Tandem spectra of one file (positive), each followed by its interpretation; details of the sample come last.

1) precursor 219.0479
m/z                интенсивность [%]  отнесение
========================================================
95.0490            2                  C6H7O+
105.0448           5
141.0008           44                 C6H5O2S+ loss of C6H6
145.0652           2                  C10H9O+ loss of C2H2OS
149.0602           3                  C9H9O2+ loss of C3H2S
173.0965           5
191.0707           2
201.0916           3
201.1277           2
219.0481           100                precursor
Result: Likely Diphenylsulfone, O=S(=O)(c1ccccc1)c1ccccc1 (C12H10O2S, [M+H]+). Likely class: Benzene and substituted derivatives. tR 357 s.
Candidates for C12H10O2S [M+H]+, with the chance of each: Diphenylsulfone, O=S(=O)(c1ccccc1)c1ccccc1 89%; other 11%

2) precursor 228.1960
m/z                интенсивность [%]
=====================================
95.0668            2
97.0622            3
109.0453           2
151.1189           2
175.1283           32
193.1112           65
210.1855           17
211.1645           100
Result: Ion formula C13H26NO2+; adduct and structure open. A better scan would help confirm this. Some main peaks are unassigned, so the spectrum may be mixed. tR 364 s.

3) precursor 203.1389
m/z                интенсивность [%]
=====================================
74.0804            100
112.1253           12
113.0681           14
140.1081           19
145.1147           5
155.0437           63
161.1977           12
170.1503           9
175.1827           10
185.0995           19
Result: Best ion formula, uncertain: C9H19N2O3+. A better scan would help confirm this. Some main peaks are unassigned, so the spectrum may be mixed. tR 366 s.

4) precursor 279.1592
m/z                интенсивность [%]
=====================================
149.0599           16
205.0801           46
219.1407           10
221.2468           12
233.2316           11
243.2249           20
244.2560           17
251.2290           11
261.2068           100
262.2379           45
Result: Best ion formula, uncertain: C16H23O4+. Some main peaks are unassigned, so the spectrum may be mixed. tR 370 s.

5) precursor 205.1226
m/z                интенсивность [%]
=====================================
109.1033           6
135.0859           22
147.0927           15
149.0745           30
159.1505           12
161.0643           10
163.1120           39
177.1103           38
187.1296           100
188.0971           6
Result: Ion formula C13H17O2+; adduct and structure open. A better scan would help confirm this. Some main peaks are unassigned, so the spectrum may be mixed. tR 375 s.

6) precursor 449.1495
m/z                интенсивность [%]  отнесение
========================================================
260.9930           11                 C5H11O8P2+
337.0243           55                 C11H15O8P2+
393.0871           100                C15H23O8P2+ loss of C4H8
449.1494           14                 precursor
Result: Best ion formula, uncertain: C19H31O8P2+. A better scan would help confirm this. tR 380 s.
Candidates for C19H30O8P2 [M+H]+, with the chance of each: CC(C)(C)c1ccc(OP2(=O)OCC3(COP(=O)(O)OC3)CO2)c(C(C)(C)C)c1 32%; other 68%

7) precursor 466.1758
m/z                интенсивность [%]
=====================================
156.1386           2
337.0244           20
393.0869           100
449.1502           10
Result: Ranked ion formulas (unconfirmed): C28H24N3O4+ (score 0.78, explains 63%). Under C28H24N3O4+: peaks explained: 449.1502 C28H21N2O4+, 393.0869 C24H13N2O4+. tR 381 s.

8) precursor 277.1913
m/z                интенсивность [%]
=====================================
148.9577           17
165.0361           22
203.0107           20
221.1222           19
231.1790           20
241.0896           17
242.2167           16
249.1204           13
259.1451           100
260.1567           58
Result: Best ion formula, uncertain: C16H25N2O2+. A better scan would help confirm this. Some main peaks are unassigned, so the spectrum may be mixed. tR 384 s.

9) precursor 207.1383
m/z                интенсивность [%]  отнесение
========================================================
135.0807           4                  C9H11O+ loss of C4H8O
149.0963           7                  C10H13O+ loss of C3H6O
151.0757           8                  C9H11O2+ loss of C4H8
161.0965           5                  C11H13O+ loss of C2H6O
163.1121           4                  C11H15O+ loss of C2H4O
165.0912           4                  C10H13O2+ loss of C3H6
189.0914           12
189.1278           3                  C13H17O+ loss of H2O
189.1641           6
207.1383           100                precursor
Result: Ion formula C13H19O2+; adduct and structure open. tR 384 s.

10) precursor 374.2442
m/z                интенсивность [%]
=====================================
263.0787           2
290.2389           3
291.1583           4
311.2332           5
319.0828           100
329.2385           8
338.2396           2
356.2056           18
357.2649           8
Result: Best ion formula, uncertain: C21H32N3O3+. This ion alone may not settle the call. Some main peaks are unassigned, so the spectrum may be mixed. tR 388 s.

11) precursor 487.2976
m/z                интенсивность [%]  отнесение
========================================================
319.1097           18                 C17H20O4P+
375.1724           100                C21H28O4P+
431.2345           14                 C25H36O4P+ loss of C4H8
Result: Tentatively CC(C)(C)c1cc2c(c(C(C)(C)C)c1)OP(=O)(O)Oc1c(cc(C(C)(C)C)cc1C(C)(C)C)C2 (C29H43O4P, [M+H]+). tR 399 s.
Candidates for C29H43O4P [M+H]+, with the chance of each: CC(C)(C)c1cc2c(c(C(C)(C)C)c1)OP(=O)(O)Oc1c(cc(C(C)(C)C)cc1C(C)(C)C)C2 53%; CC(C)(C)c1ccc2c(C(C)(C)C)c1Cc1c(C(C)(C)C)ccc(c1C(C)(C)C)OP(=O)(O)O2 4%; COP1(=O)Oc2c(cc(C(C)(C)C)cc2C(C)(C)C)-c2cc(C(C)(C)C)cc(C(C)(C)C)c2O1 4%; CC(C)(C)c1cc2c(c(C(C)(C)C)c1)Cc1c(cc(C(C)(C)C)cc1C(C)(C)C)OP(=O)(O)O2 4%; other 35%

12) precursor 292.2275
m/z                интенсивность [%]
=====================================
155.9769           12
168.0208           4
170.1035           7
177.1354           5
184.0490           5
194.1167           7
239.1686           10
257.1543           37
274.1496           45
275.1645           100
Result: Best ion formula, uncertain: C18H30NO2+. Some main peaks are unassigned, so the spectrum may be mixed. tR 408 s.

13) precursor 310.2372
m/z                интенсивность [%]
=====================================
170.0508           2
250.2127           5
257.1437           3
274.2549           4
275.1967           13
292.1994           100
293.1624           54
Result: Best ion formula, uncertain: C18H32NO3+. This ion alone may not settle the call. Some main peaks are unassigned, so the spectrum may be mixed. tR 409 s.

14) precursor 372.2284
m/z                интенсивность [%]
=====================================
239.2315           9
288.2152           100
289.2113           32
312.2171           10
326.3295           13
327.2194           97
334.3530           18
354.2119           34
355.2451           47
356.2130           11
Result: Ion formula C21H30N3O3+; adduct and structure open. A better scan would help confirm this. Some main peaks are unassigned, so the spectrum may be mixed. tR 415 s.

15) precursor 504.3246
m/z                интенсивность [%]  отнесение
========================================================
319.1099           6                  C17H20O4P+
375.1725           100                C21H28O4P+
431.2350           62                 C25H36O4P+ loss of C4H11N
487.2976           19                 C29H44O4P+ loss of NH3
Result: Best ion formula, uncertain: C29H47NO4P+. tR 417 s.
Candidates for C29H43O4P [M+NH4]+, with the chance of each: CC(C)(C)c1cc2c(c(C(C)(C)C)c1)OP(=O)(O)Oc1c(cc(C(C)(C)C)cc1C(C)(C)C)C2 47%; other 53%

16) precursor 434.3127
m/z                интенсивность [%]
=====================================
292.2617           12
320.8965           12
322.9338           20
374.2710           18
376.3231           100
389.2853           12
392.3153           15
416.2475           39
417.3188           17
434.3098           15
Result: Best ion formula, uncertain: C23H40N5O3+. A better scan would help confirm this. tR 427 s.

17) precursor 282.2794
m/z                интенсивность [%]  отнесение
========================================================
95.0854            8                  C7H11+
97.1011            12                 C7H13+
111.1169           9                  C8H15+
114.0914           10                 C6H12NO+
128.1072           8                  C7H14NO+
135.1171           12                 C10H15+
149.1328           11                 C11H17+
247.2426           35                 C18H31+ loss of H2O + NH3
265.2530           32                 C18H33O+ loss of NH3
282.2797           100                precursor
Result: Tentatively the lipid FA 18:1 amide (C18H35NO, [M+H]+). tR 435 s.

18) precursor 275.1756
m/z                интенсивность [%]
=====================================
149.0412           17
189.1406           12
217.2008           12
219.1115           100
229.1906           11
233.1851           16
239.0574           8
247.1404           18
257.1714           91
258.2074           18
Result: Best ion formula, uncertain: C16H23N2O2+. A better scan would help confirm this. tR 440 s.

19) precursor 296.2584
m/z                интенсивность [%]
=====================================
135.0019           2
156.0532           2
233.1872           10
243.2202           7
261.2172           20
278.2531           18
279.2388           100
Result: Ion formula C18H34NO2+; adduct and structure open. A better scan would help confirm this. Some main peaks are unassigned, so the spectrum may be mixed. tR 451 s.

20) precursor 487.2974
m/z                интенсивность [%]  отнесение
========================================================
319.1095           19                 C17H20O4P+
375.1725           100                C21H28O4P+
431.2352           15                 C25H36O4P+ loss of C4H8
Result: Tentatively CC(C)(C)c1cc2c(c(C(C)(C)C)c1)OP(=O)(O)Oc1c(cc(C(C)(C)C)cc1C(C)(C)C)C2 (C29H43O4P, [M+H]+). Likely class: Organic phosphoric acids and derivatives. tR 458 s.
Candidates for C29H43O4P [M+H]+, with the chance of each: CC(C)(C)c1cc2c(c(C(C)(C)C)c1)OP(=O)(O)Oc1c(cc(C(C)(C)C)cc1C(C)(C)C)C2 54%; CC(C)(C)c1ccc2c(C(C)(C)C)c1Cc1c(C(C)(C)C)ccc(c1C(C)(C)C)OP(=O)(O)O2 4%; COP1(=O)Oc2c(cc(C(C)(C)C)cc2C(C)(C)C)-c2cc(C(C)(C)C)cc(C(C)(C)C)c2O1 4%; CC(C)(C)c1cc2c(c(C(C)(C)C)c1)Cc1c(cc(C(C)(C)C)cc1C(C)(C)C)OP(=O)(O)O2 4%; other 34%

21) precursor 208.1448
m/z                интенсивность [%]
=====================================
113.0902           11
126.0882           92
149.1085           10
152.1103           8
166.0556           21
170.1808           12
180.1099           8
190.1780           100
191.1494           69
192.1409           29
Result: Ion formula C11H18N3O+; adduct and structure open. A better scan would help confirm this. Some main peaks are unassigned, so the spectrum may be mixed. tR 462 s.

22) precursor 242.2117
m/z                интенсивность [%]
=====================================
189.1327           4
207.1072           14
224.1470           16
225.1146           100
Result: Best ion formula, uncertain: C14H28NO2+. Some main peaks are unassigned, so the spectrum may be mixed. tR 472 s.

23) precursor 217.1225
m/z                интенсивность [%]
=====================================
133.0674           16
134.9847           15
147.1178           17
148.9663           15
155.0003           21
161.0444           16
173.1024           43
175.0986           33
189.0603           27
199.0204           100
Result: Best ion formula, uncertain: C14H17O2+. May be an in-source fragment. Some main peaks are unassigned, so the spectrum may be mixed. tR 473 s.

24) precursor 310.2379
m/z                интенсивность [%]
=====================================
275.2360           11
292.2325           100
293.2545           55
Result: Best ion formula, uncertain: C18H32NO3+. Some main peaks are unassigned, so the spectrum may be mixed. tR 475 s.

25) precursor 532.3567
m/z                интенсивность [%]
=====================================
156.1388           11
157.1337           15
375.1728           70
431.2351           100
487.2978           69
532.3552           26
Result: Ranked ion formulas (unconfirmed): C30H50N3O3S+ (score 0.47, explains 84%). Mass differences fit C2H7N to 487.2978. Fragments with one fitting formula: 157.1337 C8H17N2O+, 156.1388 C9H18NO+. tR 480 s.

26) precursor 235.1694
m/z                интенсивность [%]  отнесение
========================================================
95.0491            6                  C6H7O+
128.9538           7
135.0808           11                 C9H11O+
149.0601           15                 C9H9O2+ loss of C6H14
151.0756           14                 C9H11O2+ loss of C6H12
179.0707           18
179.1071           10                 C11H15O2+ loss of C4H8
189.1279           16                 C13H17O+ loss of C2H6O
217.1228           46
235.1697           100                precursor
Result: C15H23O2+; most likely C15H22O2 as [M+H]+. No structure assigned. tR 481 s.
Candidates for C15H22O2 [M+H]+, with the chance of each: Polygodial, CC1(C)CCCC2(C)C(C=O)C(C=O)=CCC12 6%; Acremeremophilane G, C=C(C)C1CC2(C)C(=CC1=O)CC(O)CC2C 5%; CC1(C)CCCC2(C)c3cocc3C(O)CC12 4%; 8beta-Hydroxy-3-longipinen-5-one, CC1=CC(=O)C2C3C1C2(C)C(O)CCC3(C)C 4%; other 81%

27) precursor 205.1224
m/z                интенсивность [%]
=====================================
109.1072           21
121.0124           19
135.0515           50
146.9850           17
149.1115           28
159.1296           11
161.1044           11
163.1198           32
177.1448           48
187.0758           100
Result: Ion formula C13H17O2+; adduct and structure open. A better scan would help confirm this. Some main peaks are unassigned, so the spectrum may be mixed. tR 484 s.

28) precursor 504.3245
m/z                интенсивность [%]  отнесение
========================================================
128.1075           5
319.1095           6                  C17H20O4P+
375.1725           100                C21H28O4P+
377.2626           3
431.2351           65                 C25H36O4P+ loss of C4H11N
487.2973           17                 C29H44O4P+ loss of NH3
Result: Best ion formula, uncertain: C29H47NO4P+. tR 485 s.
Candidates for C29H43O4P [M+NH4]+, with the chance of each: CC(C)(C)c1cc2c(c(C(C)(C)C)c1)OP(=O)(O)Oc1c(cc(C(C)(C)C)cc1C(C)(C)C)C2 47%; other 53%

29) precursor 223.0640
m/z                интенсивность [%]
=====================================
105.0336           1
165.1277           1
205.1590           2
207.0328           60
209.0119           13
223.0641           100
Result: Reads as siloxane background ion. tR 486 s.

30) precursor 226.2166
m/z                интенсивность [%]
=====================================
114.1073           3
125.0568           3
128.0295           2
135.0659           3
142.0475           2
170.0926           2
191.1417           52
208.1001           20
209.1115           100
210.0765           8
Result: Ion formula C14H28NO+; adduct and structure open. A better scan would help confirm this. Some main peaks are unassigned, so the spectrum may be mixed. tR 490 s.

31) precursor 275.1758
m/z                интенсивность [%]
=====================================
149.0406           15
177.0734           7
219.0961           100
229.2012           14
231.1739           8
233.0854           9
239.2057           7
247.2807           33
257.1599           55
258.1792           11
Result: Best ion formula, uncertain: C16H23N2O2+. A better scan would help confirm this. tR 500 s.

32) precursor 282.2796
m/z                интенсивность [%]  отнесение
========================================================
95.0854            11                 C7H11+
97.1011            17                 C7H13+
111.1169           12                 C8H15+
114.0914           14                 C6H12NO+
121.1014           10                 C9H13+
135.1172           15                 C10H15+
149.1328           14                 C11H17+
247.2427           40                 C18H31+ loss of H2O + NH3
265.2531           33                 C18H33O+ loss of NH3
282.2798           100                precursor
Result: Tentatively the lipid FA 18:1 amide (C18H35NO, [M+H]+). tR 501 s.

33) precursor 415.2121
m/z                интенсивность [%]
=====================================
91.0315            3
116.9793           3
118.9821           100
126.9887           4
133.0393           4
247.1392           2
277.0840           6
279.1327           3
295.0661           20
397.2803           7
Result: Best ion formula, uncertain: C24H31O6+. A better scan would help confirm this. Some main peaks are unassigned, so the spectrum may be mixed. tR 503 s.

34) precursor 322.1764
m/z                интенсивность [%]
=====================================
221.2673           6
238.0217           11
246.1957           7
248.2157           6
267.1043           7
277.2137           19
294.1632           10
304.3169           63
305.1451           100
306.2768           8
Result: Best ion formula, uncertain: C16H24N3O4+. A better scan would help confirm this. tR 507 s.

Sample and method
Source: Homo sapiens
Acquired on: LTQ Orbitrap Velos
Preparation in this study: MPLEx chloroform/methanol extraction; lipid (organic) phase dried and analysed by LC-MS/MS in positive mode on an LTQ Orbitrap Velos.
Method: lipidomics, positive mode
Material: Calu-3 2B4 cells
Treatment: MERS-CoV delta16 mutant infection
Time: 24 hours
Dataset: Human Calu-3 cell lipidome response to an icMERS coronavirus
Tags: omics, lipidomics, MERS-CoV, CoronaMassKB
